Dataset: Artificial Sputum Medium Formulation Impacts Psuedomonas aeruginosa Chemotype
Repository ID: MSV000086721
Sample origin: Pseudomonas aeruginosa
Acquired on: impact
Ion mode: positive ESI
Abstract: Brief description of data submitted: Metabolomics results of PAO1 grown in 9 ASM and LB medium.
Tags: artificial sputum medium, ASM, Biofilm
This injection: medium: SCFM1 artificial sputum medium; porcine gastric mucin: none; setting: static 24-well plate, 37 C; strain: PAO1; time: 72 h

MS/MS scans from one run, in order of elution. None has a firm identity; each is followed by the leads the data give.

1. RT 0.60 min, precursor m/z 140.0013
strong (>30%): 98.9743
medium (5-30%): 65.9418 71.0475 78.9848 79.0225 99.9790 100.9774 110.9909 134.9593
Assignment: Likely inorganic or metal-containing ion.

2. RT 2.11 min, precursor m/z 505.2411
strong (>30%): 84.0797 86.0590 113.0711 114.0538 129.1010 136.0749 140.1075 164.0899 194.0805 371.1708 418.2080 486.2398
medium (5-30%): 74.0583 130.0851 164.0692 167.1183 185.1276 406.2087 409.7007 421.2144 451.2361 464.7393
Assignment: Small ions: 136.0749 C8H10NO+, 114.0538 C5H8NO2+, 86.0590 C4H8NO+, 84.0797 C5H10N+. Commonly read as 136.0749 (tyrosine immonium), 84.0797 (lysine or pipecolate immonium), though other structures fit. No confident formula. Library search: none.

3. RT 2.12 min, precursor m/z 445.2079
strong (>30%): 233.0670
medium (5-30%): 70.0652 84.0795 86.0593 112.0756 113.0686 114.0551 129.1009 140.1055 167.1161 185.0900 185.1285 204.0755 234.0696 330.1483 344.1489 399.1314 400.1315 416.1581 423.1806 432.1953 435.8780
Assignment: Small ions: 112.0756 C6H10NO+, 86.0593 C4H8NO+, 84.0795 C5H10N+, 70.0652 C4H8N+. No confident formula. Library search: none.

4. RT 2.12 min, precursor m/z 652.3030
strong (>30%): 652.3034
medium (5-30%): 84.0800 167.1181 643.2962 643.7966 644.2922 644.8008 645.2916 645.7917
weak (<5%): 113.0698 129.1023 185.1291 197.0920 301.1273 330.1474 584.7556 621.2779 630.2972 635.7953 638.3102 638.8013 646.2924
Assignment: Small ions: 113.0698 C5H9N2O+, 84.0800 C5H10N+. Commonly read as 84.0800 (lysine or pipecolate immonium), though other structures fit. No confident formula. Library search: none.

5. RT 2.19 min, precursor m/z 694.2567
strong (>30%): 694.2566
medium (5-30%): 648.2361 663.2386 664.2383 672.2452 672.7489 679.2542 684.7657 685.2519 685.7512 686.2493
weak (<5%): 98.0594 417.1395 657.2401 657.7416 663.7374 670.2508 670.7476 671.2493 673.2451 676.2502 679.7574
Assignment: Small ions: 98.0594 C5H8NO+. No confident formula. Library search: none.

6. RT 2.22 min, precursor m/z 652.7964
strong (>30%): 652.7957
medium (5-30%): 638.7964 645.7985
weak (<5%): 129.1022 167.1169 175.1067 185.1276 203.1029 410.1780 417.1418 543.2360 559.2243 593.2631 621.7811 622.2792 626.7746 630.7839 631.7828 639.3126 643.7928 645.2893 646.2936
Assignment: Small ions: 167.1169 C9H15N2O+, 129.1022 C6H13N2O+. No confident formula. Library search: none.

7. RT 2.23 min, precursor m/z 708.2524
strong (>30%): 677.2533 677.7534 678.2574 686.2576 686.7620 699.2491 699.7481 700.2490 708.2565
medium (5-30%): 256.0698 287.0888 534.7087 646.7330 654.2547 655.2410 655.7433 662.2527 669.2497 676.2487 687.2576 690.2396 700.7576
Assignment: Precursor loses H2O to 690.2396. No confident formula. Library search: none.

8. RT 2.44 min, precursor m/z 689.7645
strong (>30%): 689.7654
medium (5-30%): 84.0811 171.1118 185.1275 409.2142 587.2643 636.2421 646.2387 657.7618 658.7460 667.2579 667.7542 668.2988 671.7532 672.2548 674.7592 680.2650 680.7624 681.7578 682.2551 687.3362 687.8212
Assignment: Precursor loses H2O to 671.7532. Small ions: 171.1118 C8H15N2O2+. No confident formula. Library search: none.

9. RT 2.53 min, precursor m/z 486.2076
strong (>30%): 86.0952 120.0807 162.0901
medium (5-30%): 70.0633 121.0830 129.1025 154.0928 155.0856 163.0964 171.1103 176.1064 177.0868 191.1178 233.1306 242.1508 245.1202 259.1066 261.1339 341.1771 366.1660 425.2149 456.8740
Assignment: Small ions: 120.0807 C8H10N+, 86.0952 C5H12N+. Commonly read as 120.0807 (phenylalanine immonium), 86.0952 (leucine or isoleucine immonium), though other structures fit. No confident formula. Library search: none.

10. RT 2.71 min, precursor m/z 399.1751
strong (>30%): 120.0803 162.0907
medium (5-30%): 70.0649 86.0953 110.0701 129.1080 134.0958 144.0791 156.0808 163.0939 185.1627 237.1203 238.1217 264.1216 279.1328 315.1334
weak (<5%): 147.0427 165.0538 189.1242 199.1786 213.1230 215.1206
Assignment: Ion C18H27N2O8+, likely [M+H]+ of C18H26N2O8; structure open. This scan alone may not settle the call.
Peak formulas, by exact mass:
70.0649: C4H8N+
86.0953: C5H12N+
120.0803: C8H10N+
134.0958: C9H12N+
144.0791: C10H10N+
147.0427: C9H7O2+
162.0907: C10H12NO+
165.0538: C9H9O3+
185.1627: C10H21N2O+
199.1786: C11H23N2O+ loss of C7H4O7
213.1230: C10H17N2O3+ loss of C8H10O5
238.1217: C16H16NO+ loss of C2H11NO7
264.1216: C14H18NO4+ loss of C4H9NO4
279.1328: C14H19N2O4+ loss of C4H8O4
315.1334: C17H19N2O4+ loss of CH8O4

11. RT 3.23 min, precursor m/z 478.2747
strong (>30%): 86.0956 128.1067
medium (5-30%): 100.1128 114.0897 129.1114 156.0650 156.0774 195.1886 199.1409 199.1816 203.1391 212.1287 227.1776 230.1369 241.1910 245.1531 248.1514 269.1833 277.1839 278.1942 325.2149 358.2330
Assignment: Ion C21H40N3O9+, likely [M+H]+ of C21H39N3O9; structure open.
Peak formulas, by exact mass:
86.0956: C5H12N+
114.0897: C6H12NO+
128.1067: C7H14NO+
156.0650: C7H10NO3+
212.1287: C14H16N2+•
227.1776: C17H23+
230.1369: C11H20NO4+
245.1531: C16H21O2+
248.1514: C14H20N2O2+•
269.1833: C14H25N2O3+
278.1942: C13H28NO5+

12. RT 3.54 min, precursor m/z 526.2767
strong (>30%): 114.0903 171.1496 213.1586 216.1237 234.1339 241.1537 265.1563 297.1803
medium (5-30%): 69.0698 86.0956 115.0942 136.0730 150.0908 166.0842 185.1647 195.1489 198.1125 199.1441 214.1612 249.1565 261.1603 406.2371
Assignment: Small ions: 150.0908 C9H12NO+, 86.0956 C5H12N+, 69.0698 C5H9+. Commonly read as 86.0956 (leucine or isoleucine immonium), though other structures fit. No confident formula. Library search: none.

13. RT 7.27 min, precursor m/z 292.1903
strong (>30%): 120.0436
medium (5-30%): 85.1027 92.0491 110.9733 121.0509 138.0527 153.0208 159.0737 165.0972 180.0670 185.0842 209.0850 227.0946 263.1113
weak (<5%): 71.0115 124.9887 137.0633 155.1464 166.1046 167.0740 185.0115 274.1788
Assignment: Ion C17H26NO3+, likely [M+H]+ of C17H25NO3; structure open.
Chance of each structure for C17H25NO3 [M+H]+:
2-(decanoylamino)benzoic acid, CCCCCCCCCC(=O)Nc1ccccc1C(=O)O, p=34%
not listed, p=66%
Peak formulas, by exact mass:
92.0491: C6H6N+
120.0436: C7H6NO+ loss of C10H20O2

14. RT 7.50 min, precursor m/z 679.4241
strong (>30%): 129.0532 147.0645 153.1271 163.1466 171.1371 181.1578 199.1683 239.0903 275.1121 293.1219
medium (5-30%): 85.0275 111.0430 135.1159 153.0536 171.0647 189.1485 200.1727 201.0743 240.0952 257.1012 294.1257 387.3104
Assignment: [M+H]+ of C34H62O13; a weak lead is CCCCCCCCCC(CC(=O)OC(CCCCCCC)CC(=O)O)OC1OC(C)C(O)C(O)C1OC1OC(C)C(O)C(O)C1O or something close to it. Likely class: Fatty Acyls.
Chance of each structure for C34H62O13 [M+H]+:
CCCCCCCCCC(CC(=O)OC(CCCCCCC)CC(=O)O)OC1OC(C)C(O)C(O)C1OC1OC(C)C(O)C(O)C1O, p=18%
CCCCCCCCCC(CC(=O)O)OC(=O)CC(CCCCCCC)OC1OC(C)C(O)C(O)C1OC1OC(C)C(O)C(O)C1O, p=14%
not listed, p=68%
Peak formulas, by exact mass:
85.0275: C4H5O2+
111.0430: C6H7O2+
129.0532: C6H9O3+
135.1159: C10H15+
147.0645: C6H11O4+
153.0536: C8H9O3+
153.1271: C10H17O+
163.1466: C12H19+
171.0647: C8H11O4+
171.1371: C10H19O2+
181.1578: C12H21O+
199.1683: C12H23O2+
201.0743: C9H13O5+
239.0903: C12H15O5+
257.1012: C12H17O6+
275.1121: C12H19O7+
293.1219: C12H21O8+

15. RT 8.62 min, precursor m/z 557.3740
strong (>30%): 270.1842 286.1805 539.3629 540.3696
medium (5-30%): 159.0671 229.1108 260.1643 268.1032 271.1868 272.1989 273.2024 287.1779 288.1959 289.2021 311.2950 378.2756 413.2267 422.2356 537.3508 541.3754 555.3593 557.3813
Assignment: Precursor loses H2O to 539.3629. No confident formula. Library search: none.

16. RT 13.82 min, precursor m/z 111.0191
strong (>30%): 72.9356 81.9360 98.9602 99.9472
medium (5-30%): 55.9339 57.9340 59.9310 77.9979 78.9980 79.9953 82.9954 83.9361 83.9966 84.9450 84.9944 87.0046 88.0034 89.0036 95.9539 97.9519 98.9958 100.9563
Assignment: Likely inorganic or metal-containing ion.
